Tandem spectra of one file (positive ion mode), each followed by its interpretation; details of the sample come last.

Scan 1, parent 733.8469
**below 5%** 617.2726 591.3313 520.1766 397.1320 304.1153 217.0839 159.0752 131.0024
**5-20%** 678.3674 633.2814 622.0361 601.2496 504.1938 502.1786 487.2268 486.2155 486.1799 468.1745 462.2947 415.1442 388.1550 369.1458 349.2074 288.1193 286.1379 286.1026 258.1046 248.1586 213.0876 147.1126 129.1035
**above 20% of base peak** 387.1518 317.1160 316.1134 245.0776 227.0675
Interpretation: Fragments with one fitting formula: 147.1126 C6H15N2O2+, 129.1035 C6H13N2O+. No confident formula. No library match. tR 176 s.

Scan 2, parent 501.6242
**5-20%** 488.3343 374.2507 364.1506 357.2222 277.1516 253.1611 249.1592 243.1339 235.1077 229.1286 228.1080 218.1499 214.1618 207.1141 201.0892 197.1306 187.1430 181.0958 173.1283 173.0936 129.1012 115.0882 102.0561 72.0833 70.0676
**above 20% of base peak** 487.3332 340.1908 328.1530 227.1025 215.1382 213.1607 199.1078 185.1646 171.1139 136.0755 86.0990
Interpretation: Fragments with one fitting formula: 102.0561 C4H8NO2+. No confident formula. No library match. tR 236 s.

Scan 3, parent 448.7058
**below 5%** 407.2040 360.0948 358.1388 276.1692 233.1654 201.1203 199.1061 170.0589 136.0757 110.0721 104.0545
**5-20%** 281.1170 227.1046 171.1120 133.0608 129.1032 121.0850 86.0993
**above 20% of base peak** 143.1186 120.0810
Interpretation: Fragments with one fitting formula: 143.1186 C7H15N2O+, 129.1032 C6H13N2O+, 120.0810 C8H10N+. Commonly read as 120.0810 (phenylalanine immonium), though other structures fit. No confident formula. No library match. tR 197 s.

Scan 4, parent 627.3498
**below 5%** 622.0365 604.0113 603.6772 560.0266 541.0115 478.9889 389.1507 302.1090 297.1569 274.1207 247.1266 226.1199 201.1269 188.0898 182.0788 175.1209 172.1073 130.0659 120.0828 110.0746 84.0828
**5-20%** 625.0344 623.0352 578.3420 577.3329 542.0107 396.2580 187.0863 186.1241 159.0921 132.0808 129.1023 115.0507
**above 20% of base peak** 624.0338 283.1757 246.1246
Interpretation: Fragments with one fitting formula: 159.0921 C10H11N2+, 132.0808 C9H10N+, 115.0507 C4H7N2O2+. No confident formula. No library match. tR 225 s.

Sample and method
Species: Mus musculus
Instrument: impact
Method: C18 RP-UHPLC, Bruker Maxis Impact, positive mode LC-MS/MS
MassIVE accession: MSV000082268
